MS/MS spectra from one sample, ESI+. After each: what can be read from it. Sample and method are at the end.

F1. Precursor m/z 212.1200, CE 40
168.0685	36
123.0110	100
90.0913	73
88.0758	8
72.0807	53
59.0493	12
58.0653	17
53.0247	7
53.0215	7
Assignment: By mass alone: 72.0807 C4H10N+, 58.0653 C3H8N+. Formula: undetermined. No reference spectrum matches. The spectrum may be mixed. Retention 12.9 min.

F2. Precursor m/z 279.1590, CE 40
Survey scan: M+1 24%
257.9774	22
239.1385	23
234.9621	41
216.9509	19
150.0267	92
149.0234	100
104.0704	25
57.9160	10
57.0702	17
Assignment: Tentatively Dibutyl phthalate, CCCCOC(=O)c1ccccc1C(=O)OCCCC or a related isomer (C16H22O4, [M+H]+). Some main peaks are unassigned, so the spectrum may be mixed. Retention 12.9 min.

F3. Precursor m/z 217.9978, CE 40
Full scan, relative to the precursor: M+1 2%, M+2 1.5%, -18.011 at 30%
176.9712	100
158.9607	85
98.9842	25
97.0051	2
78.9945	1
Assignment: Ion formula probably C3H10NO6P2+. Retention 12.9 min.
Peak formulas, by exact mass: 158.9607 = CH5O5P2+ (loss of C2H5NO) | 176.9712 = CH7O6P2+ (loss of C2H3N)

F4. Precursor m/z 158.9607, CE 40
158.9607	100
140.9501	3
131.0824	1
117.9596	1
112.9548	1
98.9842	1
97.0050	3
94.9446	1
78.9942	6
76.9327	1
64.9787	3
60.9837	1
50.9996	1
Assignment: The ion is CH5O5P2+. Likely class: Organic phosphonic acids and derivatives. This scan alone may not settle the call. Retention 12.9 min.
Peak formulas, by exact mass: 112.9548 = H3O3P2+ (loss of CH2O2) | 140.9501 = CH3O4P2+ (loss of H2O) | 158.9607 = CH5O5P2+ precursor
Structure candidates, most likely first: Medronic acid, O=P(O)(O)CP(=O)(O)O as [M+H-H2O]+ (0.30) | O=P1(O)CP(=O)(O)O1 as [M+H]+ (0.10) | O=P(=O)CP(=O)(O)O as [M+H]+ (0.07) | CP1(=O)OP(=O)(O)O1 as [M+H]+ (0.03) | none of these (0.50)

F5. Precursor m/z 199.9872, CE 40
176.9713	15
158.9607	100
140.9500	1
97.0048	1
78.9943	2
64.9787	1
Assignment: Ion formula probably C3H8NO5P2+. This scan alone may not settle the call. Retention 12.9 min.
Peak formulas, by exact mass: 158.9607 = CH5O5P2+ (loss of C2H3N)

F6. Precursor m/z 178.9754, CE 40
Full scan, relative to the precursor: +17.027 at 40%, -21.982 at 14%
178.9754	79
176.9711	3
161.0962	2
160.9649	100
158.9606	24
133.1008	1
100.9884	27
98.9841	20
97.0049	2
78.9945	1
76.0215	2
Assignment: Likely inorganic or metal-containing ion. Retention 12.9 min.

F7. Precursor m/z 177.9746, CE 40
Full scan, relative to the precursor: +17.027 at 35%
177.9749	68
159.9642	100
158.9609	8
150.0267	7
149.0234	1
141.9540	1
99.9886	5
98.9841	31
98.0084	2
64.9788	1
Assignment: The ion is CH7O6P2+. The selected precursor is its M+1 isotope peak. Retention 12.9 min.

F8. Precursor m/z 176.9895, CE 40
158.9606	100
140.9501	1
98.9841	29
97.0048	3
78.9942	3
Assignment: Likely inorganic or metal-containing ion. The spectrum may be mixed. Retention 12.9 min.

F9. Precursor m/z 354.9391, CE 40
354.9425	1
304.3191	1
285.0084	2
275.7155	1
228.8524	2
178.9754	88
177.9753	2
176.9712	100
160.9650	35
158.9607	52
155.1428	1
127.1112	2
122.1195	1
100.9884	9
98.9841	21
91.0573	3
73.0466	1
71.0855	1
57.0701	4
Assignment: Likely inorganic or metal-containing ion. Retention 13.0 min.

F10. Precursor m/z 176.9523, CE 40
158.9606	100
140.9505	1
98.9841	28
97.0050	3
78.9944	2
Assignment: Likely inorganic or metal-containing ion. The spectrum may be mixed. Retention 13.0 min.

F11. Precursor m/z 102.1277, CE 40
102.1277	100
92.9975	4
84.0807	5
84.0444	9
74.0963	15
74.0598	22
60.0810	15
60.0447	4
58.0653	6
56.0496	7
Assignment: The ion is C6H16N+. The spectrum may be mixed. Retention 13.0 min.

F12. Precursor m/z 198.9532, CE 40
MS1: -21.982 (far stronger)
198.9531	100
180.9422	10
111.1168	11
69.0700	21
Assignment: The ion is CH6NaO6P2+. Retention 13.0 min.

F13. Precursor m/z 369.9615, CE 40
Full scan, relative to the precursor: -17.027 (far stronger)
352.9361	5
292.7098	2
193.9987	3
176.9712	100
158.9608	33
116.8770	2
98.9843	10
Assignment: Likely inorganic or metal-containing ion. Retention 13.0 min.

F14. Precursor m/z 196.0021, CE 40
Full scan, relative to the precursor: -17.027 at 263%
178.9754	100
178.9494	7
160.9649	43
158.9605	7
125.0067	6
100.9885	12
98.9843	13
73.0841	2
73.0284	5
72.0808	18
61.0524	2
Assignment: Likely inorganic or metal-containing ion. Retention 13.0 min.

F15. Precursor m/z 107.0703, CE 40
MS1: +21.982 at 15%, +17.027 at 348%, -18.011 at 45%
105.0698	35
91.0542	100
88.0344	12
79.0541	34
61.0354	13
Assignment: The ion is C4H11O3+. This scan alone may not settle the call. Retention 13.0 min.

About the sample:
Instrument: Thermo Q Exactive HF-X Orbitrap
Study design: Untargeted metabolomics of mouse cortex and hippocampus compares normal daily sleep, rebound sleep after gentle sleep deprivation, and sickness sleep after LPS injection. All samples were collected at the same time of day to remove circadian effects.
Run details: method: data-dependent MS/MS, positive mode; run type: pooled QC; material: Brain; chromatography: HILIC; SeQuant ZIC- pHILIC (150 x 2.1mm,5um)
Study: Balancing brain metabolic states during sickness and recovery sleep
Repository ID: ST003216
